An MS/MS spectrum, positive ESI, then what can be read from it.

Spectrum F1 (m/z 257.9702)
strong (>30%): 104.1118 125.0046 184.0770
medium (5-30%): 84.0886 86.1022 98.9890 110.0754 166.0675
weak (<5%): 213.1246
Reads as inorganic or metal-containing ion. This scan alone may not settle the call. Eluted at 0.2 min.

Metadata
Organism: Mus musculus
Mass spectrometer: impact
Time: day 28 post-infection
Latitude and longitude as deposited: 32.84 N, 117.26 W
Extract: 50% methanol
Infection phase: post
Health: healthy
Material: feces
Method: LC-MS C18 positive ESI, maXis Impact
Treatment: uninfected control
